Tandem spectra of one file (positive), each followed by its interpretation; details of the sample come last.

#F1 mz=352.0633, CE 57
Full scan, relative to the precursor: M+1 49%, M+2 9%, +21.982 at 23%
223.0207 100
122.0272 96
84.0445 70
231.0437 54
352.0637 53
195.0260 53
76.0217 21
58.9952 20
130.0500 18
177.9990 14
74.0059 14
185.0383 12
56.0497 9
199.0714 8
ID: Losses from the precursor: C5H7NO3 to 223.0207. Low-mass fragments fit 130.0500 C5H8NO3+, 84.0445 C4H6NO+, 56.0497 C3H6N+. Possible markers: 84.0445 (glutamate or glutamine fragment). No confident formula. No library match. Retention 549 s.

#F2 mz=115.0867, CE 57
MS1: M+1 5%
70.0653 100 C4H8N+ loss of CH3NO
115.0868 10 C5H11N2O+ (precursor)
97.0762 4 C5H9N2+ loss of H2O
ID: The ion is C5H11N2O+. Class: Carboxylic acids and derivatives. Retention 445 s.
Ranked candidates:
  3-aminopiperidin-2-one, NC1CCCNC1=O as [M+H]+, p=0.34
  Ornithine, NCCCC(N)C(=O)O as [M+H-H2O]+, p=0.28
  prolinamide, NC(=O)C1CCCN1 as [M+H]+, p=0.07
  other, p=0.31

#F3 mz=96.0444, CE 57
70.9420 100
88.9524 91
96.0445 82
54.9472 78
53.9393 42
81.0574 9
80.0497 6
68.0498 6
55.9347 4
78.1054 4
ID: Tentative composition C5H6NO+. This spectrum alone may not be enough to confirm it. Some main peaks are unassigned, so the spectrum may be mixed. The spectrum may be mixed. Retention 137 s.

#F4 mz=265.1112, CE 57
122.0714 100 C6H8N3+ loss of C6H9NOS
144.0479 32 C6H10NOS+ loss of C6H7N3
81.0446 31 C4H5N2+ loss of C8H12N2OS
151.2943 14
100.7930 13
66.8602 13
183.4208 13
120.5664 13
ID: The ion is C12H17N4OS+. Retention 411 s.

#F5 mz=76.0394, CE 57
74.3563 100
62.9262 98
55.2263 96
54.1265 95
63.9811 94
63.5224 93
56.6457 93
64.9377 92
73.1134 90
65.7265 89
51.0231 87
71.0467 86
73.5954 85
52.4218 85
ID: Tentative composition C2H6NO2+. Some main peaks are unassigned, so the spectrum may be mixed. Retention 182 s.

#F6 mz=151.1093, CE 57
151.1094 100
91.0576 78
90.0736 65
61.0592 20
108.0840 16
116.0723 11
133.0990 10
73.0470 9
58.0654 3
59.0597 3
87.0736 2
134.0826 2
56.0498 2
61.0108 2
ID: Losses from the precursor: H2O to 133.0990, H2O + NH3 to 116.0723. No confident formula. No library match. Retention 454 s.

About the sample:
Organism listed for the study: Eggerthella lenta
Mass spectrometer: Thermo Q Exactive HF hybrid Orbitrap
Run details: material: Bacterial culture supernatant; time: 44; time point: TP3; chromatography: HILIC; ACQUITY UPLC BEH Amide (150 x 2.1mm,1.7um); strain: 2243
Dataset: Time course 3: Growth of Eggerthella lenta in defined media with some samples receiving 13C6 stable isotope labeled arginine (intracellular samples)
